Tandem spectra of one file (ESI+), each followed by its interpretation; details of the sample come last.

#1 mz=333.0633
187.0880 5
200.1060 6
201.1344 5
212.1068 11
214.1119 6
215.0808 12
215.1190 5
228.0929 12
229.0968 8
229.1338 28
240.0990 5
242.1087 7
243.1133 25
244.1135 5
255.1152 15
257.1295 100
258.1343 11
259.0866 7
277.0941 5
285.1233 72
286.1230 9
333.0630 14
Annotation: Composition C12H14N4NaO4S+; not identified further. Another ion of the same compound would help confirm this. Some main peaks are unassigned, so the spectrum may be mixed. Elutes at 3.9 min.

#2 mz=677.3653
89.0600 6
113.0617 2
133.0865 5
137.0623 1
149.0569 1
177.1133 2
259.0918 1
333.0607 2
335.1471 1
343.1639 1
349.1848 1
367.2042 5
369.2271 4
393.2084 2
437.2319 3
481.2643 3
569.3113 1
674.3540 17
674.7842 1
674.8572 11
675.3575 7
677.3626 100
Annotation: By mass alone: 133.0865 C6H13O3+, 89.0600 C4H9O2+. Formula: undetermined. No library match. Elutes at 4.0 min.

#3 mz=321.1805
83.0846 23 C6H11+
108.0801 98 C7H10N+
109.0842 11
126.0918 40 C7H12NO+
132.0813 7 C9H10N+
136.0760 60 C8H10NO+
137.0792 13
143.0845 8
145.1003 6 C11H13+
150.0909 100 C9H12NO+
151.0939 16
166.0845 8
168.1027 87 C9H14NO2+
169.1044 7
178.0867 29 C10H12NO2+
196.0960 17 C10H14NO3+
207.0327 6
225.0458 10
243.1472 6
265.1106 8
275.1726 8
303.1758 6
Annotation: Ion C17H25N2O4+, likely [M+H]+ of C17H24N2O4; structure open. Confidence 0.88. Elutes at 4.0 min.

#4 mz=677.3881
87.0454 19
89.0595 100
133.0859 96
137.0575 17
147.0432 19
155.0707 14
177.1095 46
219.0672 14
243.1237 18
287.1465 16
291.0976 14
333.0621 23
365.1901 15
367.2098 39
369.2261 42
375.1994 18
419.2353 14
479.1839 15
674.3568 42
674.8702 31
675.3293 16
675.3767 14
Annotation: By mass alone: 89.0595 C4H9O2+. Formula: undetermined. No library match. Elutes at 4.0 min.

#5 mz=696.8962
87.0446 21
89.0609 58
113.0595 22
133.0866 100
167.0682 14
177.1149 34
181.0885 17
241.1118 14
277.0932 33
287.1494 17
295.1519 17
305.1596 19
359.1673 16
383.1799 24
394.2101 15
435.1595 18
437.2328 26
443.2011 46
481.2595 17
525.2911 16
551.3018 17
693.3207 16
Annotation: By mass alone: 133.0866 C6H13O3+, 89.0609 C4H9O2+, 87.0446 C4H7O2+. Formula: undetermined. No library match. Elutes at 4.0 min.

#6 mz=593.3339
343.1662 47 C19H23N2O4+
344.1735 100 C19H24N2O4+•
345.1771 23
468.2501 20 C26H34N3O5+
469.2560 16 C28H37O6+
470.2603 6
593.3335 34 C33H45N4O6+ precursor
Annotation: Ion C33H45N4O6+, likely [M+H]+ of C33H44N4O6; structure open. Likely class: Tetrapyrroles and derivatives. Confidence 0.74. Elutes at 4.2 min.
Possible structures for C33H44N4O6 [M+H]+ (probability): 16% CCC1=C(C)C(Cc2[nH]c(C=C3N=C(CC4NC(=O)C(C)C4CC)C(C)=C3CCC(=O)O)c(CCC(=O)O)c2C)NC1=O (in silico); 84% not listed

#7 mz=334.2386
121.0644 2 C8H9O+
127.0764 3 C7H11O2+
139.0072 3
146.1030 2
161.0956 2 C11H13O+
175.0235 2
176.0966 2
190.1227 10 C12H16NO+
203.1034 2
232.1664 3
272.2019 19 C18H26NO+ loss of C2H6O2
273.2021 8
290.2235 3 C19H30O2+•
316.1609 2
334.2382 100 C20H32NO3+ precursor
Annotation: Tentative composition C20H32NO3+. Confidence 0.79. Elutes at 4.3 min.

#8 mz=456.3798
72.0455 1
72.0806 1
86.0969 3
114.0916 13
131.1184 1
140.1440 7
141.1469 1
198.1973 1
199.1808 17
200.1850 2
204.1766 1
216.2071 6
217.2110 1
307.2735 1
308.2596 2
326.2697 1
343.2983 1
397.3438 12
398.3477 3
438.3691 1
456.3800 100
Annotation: Ranked ion formulas (unconfirmed): C25H50N3O4+ 0.87. Top candidate: [M+H]+ of C25H49N3O4. If C25H50N3O4+: main product ions: 438.3691 C25H48N3O3+, 397.3438 C23H45N2O3+, 326.2697 C19H36NO3+, 308.2596 C19H34NO2+, 307.2735 C19H35N2O+, 216.2071 C11H26N3O+, 199.1808 C11H23N2O+, 198.1973 C11H24N3+, 140.1440 C9H18N+, 131.1184 C6H15N2O+, 114.0916 C6H12NO+, 86.0969 C5H12N+, 72.0806 C4H10N+, 72.0455 C3H6NO+. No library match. Elutes at 4.4 min.

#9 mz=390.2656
118.0667 1
123.0792 1
139.0044 1
146.0956 1 C10H12N+
246.1485 2 C15H20NO2+
272.2017 26 C18H26NO+
273.2031 6
274.2154 2 C18H28NO+
290.2122 20 C18H28NO2+
291.2172 4
390.2649 100 C23H36NO4+ precursor
Annotation: Ion C23H36NO4+, likely [M+H]+ of C23H35NO4; structure open. Confidence 0.79. Elutes at 4.5 min.

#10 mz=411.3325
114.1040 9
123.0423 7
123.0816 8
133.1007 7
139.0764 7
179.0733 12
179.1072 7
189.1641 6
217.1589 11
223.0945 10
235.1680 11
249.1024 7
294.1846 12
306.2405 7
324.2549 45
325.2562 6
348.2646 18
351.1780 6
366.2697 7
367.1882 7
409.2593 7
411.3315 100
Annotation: By mass alone: 133.1007 C10H13+, 123.0816 C8H11O+. Ranked ion formulas (unconfirmed): C22H43N4O3+ 0.11. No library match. Elutes at 4.5 min.

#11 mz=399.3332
95.0861 3 C7H11+
109.1019 4 C8H13+
114.1038 8
115.0869 2 C5H11N2O+
143.1197 3
163.1489 3 C12H19+
187.1486 3 C14H19+
204.1737 5 C14H22N+
223.1693 3 C14H23O2+
240.1981 3
266.2484 4 C17H32NO+
293.2591 7 C18H33N2O+
294.2465 11
295.2467 3
312.2545 49 C18H34NO3+ loss of C3H9N3
313.2572 10
329.2814 4 C18H37N2O3+ loss of C3H6N2
336.2646 25 C19H34N3O2+ loss of C2H9NO
337.2706 7
354.2771 2 C19H36N3O3+ loss of C2H7N
382.3073 3 C21H40N3O3+ loss of NH3
399.3329 100 C21H43N4O3+ precursor
Annotation: Ion C21H43N4O3+, likely [M+H]+ of C21H42N4O3; structure open. Confidence 0.76. Elutes at 4.5 min.

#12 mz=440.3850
72.0812 3 C4H10N+
95.0880 1
109.1012 5 C8H13+
114.0916 10 C6H12NO+
115.0957 1
123.0420 3
123.1166 3 C9H15+
126.1272 6 C8H16N+
131.1182 2 C6H15N2O+
137.1327 1 C10H17+
185.1650 13 C10H21N2O+
186.1694 1
193.1950 4 C14H25+
202.1932 2
237.1131 1
310.2735 19 C19H36NO2+
311.2795 5
381.3463 5 C23H45N2O2+ loss of C2H5NO
382.3480 1
424.3881 2
438.2123 1
440.3856 100 C25H50N3O3+ precursor
Annotation: Tentative composition C25H50N3O3+. Confidence 0.54. Elutes at 4.6 min.

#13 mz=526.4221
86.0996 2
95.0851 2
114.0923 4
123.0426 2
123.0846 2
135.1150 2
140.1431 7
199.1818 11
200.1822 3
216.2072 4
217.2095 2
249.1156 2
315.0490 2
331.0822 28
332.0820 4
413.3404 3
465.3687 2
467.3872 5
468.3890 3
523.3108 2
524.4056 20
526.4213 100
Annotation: By mass alone: 140.1431 C9H18N+, 114.0923 C6H12NO+, 95.0851 C7H11+. Formula: undetermined. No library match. Elutes at 4.6 min.

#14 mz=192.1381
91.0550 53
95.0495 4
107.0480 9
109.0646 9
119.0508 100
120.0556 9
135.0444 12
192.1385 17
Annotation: Composition C12H18NO+; not identified further. A better scan would help confirm this. Some main peaks are unassigned, so the spectrum may be mixed. Elutes at 4.7 min.

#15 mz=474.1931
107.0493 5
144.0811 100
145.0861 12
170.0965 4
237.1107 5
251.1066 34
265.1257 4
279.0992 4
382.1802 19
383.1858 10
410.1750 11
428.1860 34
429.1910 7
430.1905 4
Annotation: Precursor loses CH2O2 to 428.1860, CH2O2 + H2O to 410.1750. By mass alone: 144.0811 C10H10N+. Ranked ion formulas (unconfirmed): C20H32N3O8S+ 0.08. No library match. Elutes at 4.9 min.

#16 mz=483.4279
107.0481 4 C5H5N3+•
114.1037 11 C5H12N3+
119.0874 3
123.0429 4
137.0590 7
147.1156 3
181.0862 5 C10H13O3+
195.1034 5 C14H13N+•
197.0790 4
199.1794 4 C11H23N2O+
253.1371 3
283.1216 3
295.1542 4
377.3575 7
378.3431 12
395.3527 5 C25H47O3+ loss of C2H8N4
396.3452 9 C24H46NO3+ loss of C3H9N3
397.3521 5 C22H45N4O2+ loss of C5H10O
420.3589 15 C25H46N3O2+ loss of C2H9NO
421.3643 4
481.2590 9
483.4280 100 C27H55N4O3+ precursor
Annotation: Ion C27H55N4O3+, likely [M+H]+ of C27H54N4O3; structure open. A better scan would help confirm this. Confidence 0.77. Elutes at 4.9 min.
Possible structures for C27H54N4O3 [M+H]+ (probability): 6% CN(C)C(=N)NCCCCNC(=O)CCCCCCCCCCCCCCCCCCC(=O)O (in silico); 4% N=C(N)NCCCCNC(=O)CCCCCCCCCCCCCCCCCCCCC(=O)O (in silico); 90% not listed

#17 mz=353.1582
121.1006 6 C9H13+
123.0415 4
159.0815 5 C11H11O+
235.0940 6 C11H16NaO4+
258.9619 4
291.1567 5 C15H24NaO4+ loss of CH2O3
293.1376 11 C14H22NaO5+ loss of C2H4O2
295.1124 4
351.1848 7
353.1573 100 C16H26NaO7+ precursor
Annotation: Tentative composition C16H26NaO7+. Confidence 0.71. Elutes at 5.1 min.

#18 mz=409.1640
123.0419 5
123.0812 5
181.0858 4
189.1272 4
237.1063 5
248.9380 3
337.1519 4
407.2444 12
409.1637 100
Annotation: Tentative composition C22H26NaO6+. A better scan would help confirm this. Elutes at 5.3 min.

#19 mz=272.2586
86.0632 13
100.0772 25
109.1036 5
118.0855 6 C5H12NO2+
121.0996 8
123.1170 5 C9H15+
137.0990 8
139.0075 11
139.0778 5
152.9692 5
169.0197 6
171.0333 8
189.0409 8
254.2486 100 C16H32NO+ loss of H2O
255.2533 16
256.2684 9
272.2574 13 C16H34NO2+ precursor
Annotation: Composition C16H34NO2+; not identified further. A better scan would help confirm this. Confidence 0.98. Elutes at 5.4 min.

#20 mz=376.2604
125.0724 2
126.0542 3 C6H8NO2+
191.1188 1 C11H15N2O+
208.1444 4 C11H18N3O+
209.1291 20 C11H17N2O2+
210.1159 2
210.1316 3
218.1304 9
219.1138 2 C12H15N2O2+
274.1926 2 C16H24N3O+
275.1770 12 C16H23N2O2+
276.1825 2
292.2021 28 C16H26N3O2+ loss of C5H8O
293.1898 16
294.1911 4
302.1873 33 C17H24N3O2+ loss of C4H10O
303.1896 7
343.2250 2
358.2508 3 C21H32N3O2+ loss of H2O
376.2603 100 C21H34N3O3+ precursor
Annotation: [M+H]+ of C21H33N3O3, probably CC(C)(C)C(=O)Nc1cc(NC(=O)C(C)(C)C)cc(NC(=O)C(C)(C)C)c1. Likely class: Benzene and substituted derivatives. Confidence 0.71. Elutes at 5.5 min.
Possible structures for C21H33N3O3 [M+H]+ (probability): 71% CC(C)(C)C(=O)Nc1cc(NC(=O)C(C)(C)C)cc(NC(=O)C(C)(C)C)c1; 29% not listed

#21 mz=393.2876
209.1285 5 C11H17N2O2+
292.2025 16 C16H26N3O2+
293.1862 7 C16H25N2O3+
294.1924 4
302.1851 10
376.2603 100 C21H34N3O3+ loss of NH3
377.2627 25
378.2678 5
Annotation: Tentatively CC(C)(C)C(=O)Nc1cc(NC(=O)C(C)(C)C)cc(NC(=O)C(C)(C)C)c1 (C21H33N3O3, [M+NH4]+). Likely class: Benzene and substituted derivatives. Confidence 0.67. Elutes at 5.5 min.
Possible structures for C21H33N3O3 [M+NH4]+ (probability): 67% CC(C)(C)C(=O)Nc1cc(NC(=O)C(C)(C)C)cc(NC(=O)C(C)(C)C)c1; 5% N-[3,5-bis(2-methylbutanoylamino)phenyl]-2-methylbutanamide, CCC(C)C(=O)Nc1cc(NC(=O)C(C)CC)cc(NC(=O)C(C)CC)c1; 28% not listed

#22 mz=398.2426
84.0793 2
123.0408 4
137.0597 4
143.0852 3 C11H11+
145.1022 2 C11H13+
175.0259 2
180.0758 2
209.0776 2
224.2375 11 C15H30N+
225.2444 5
242.2490 4
398.2418 100 C21H33N3NaO3+ precursor
Annotation: Tentative composition C21H33N3NaO3+. Another ion of the same compound would help confirm this. Confidence 0.63. Elutes at 5.6 min.

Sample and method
Organism or sample type: Rhinoceros unicornis
Mass spectrometer: maXis
Study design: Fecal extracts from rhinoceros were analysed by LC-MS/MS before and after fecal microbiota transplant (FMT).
Run details: extract: methanol; method: maXis C18 UHPLC positive; material: feces
Dataset: SD Zoo - Rhino FMT - Maxis
Keywords: Rhino, fecal
